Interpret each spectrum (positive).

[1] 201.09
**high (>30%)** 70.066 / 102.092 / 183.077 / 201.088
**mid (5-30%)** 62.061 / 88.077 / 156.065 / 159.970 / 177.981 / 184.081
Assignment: Small ions: 70.066 C4H8N+, 62.061 C2H8NO+. RT 7.5 min.

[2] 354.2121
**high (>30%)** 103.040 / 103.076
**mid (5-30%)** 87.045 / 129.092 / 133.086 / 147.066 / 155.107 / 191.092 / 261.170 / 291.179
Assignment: Small ions: 103.040 C4H7O3+, 87.045 C4H7O2+. RT 7.5 min.

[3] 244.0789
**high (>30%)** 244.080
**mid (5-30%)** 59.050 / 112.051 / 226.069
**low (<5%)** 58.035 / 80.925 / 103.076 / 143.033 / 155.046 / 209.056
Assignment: Small ions: 59.050 C3H7O+. RT 7.6 min.

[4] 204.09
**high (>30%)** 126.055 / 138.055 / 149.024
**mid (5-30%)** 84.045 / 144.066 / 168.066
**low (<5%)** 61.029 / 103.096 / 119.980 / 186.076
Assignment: Small ions: 84.045 C4H6NO+. RT 7.6 min.

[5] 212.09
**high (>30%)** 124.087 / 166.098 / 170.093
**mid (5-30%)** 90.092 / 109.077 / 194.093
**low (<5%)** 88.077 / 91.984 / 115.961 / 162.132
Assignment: Small ions: 170.093 C7H12N3O2+, 166.098 C8H12N3O+, 109.077 C6H9N2+, 90.092 C4H12NO+. RT 7.6 min.

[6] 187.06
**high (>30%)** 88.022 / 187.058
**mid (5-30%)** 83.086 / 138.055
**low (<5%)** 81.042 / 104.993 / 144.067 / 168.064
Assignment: Small ions: 83.086 C6H11+. RT 7.6 min.

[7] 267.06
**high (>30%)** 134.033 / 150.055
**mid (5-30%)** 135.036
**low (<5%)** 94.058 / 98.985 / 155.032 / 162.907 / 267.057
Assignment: Possibly a dimer of the ion at 134.033. RT 7.7 min.

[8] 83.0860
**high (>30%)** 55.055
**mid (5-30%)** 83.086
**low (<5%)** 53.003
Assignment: Small ions: 55.055 C4H7+. RT 8.3 min.

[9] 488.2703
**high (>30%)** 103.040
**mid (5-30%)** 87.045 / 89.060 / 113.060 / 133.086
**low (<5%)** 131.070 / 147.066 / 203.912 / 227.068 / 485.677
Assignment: Small ions: 103.040 C4H7O3+, 89.060 C4H9O2+, 87.045 C4H7O2+. RT 8.4 min.

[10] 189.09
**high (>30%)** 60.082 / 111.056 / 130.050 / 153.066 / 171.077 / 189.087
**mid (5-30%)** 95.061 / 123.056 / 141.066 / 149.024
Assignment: Small ions: 95.061 C5H7N2+, 60.082 C3H10N+. RT 8.6 min.

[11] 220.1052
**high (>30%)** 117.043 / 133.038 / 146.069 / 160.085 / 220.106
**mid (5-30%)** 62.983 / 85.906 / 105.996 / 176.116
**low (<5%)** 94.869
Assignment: Not annotated. RT 9.0 min.

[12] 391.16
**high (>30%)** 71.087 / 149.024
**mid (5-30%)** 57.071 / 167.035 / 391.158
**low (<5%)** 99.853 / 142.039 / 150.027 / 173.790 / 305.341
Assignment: Small ions: 71.087 C5H11+, 57.071 C4H9+. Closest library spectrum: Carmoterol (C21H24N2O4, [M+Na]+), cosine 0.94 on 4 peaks; too weak to name it. RT 9.6 min.

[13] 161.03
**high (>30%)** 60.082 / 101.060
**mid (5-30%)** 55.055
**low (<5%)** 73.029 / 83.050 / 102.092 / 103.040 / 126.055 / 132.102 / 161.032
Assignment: No annotation. RT 9.9 min.

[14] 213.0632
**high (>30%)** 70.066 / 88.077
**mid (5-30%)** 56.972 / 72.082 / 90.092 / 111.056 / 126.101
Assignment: Small ions: 111.056 C5H7N2O+, 90.092 C4H12NO+, 88.077 C4H10NO+, 72.082 C4H10N+, 70.066 C4H8N+. RT 10.9 min.

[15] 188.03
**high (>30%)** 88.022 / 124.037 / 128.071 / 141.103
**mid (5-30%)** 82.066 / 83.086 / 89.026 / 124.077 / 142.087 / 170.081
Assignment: No annotation. RT 11.6 min.

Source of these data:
Source: Caulobacter_sp
Instrument: Q Exactive
Preparation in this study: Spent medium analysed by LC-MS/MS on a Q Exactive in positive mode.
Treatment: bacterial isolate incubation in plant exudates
Strain: URHA0033
Material: spent medium
Method: Q Exactive, positive mode, LC-MS/MS
Study: Avena isolates exudates uptake
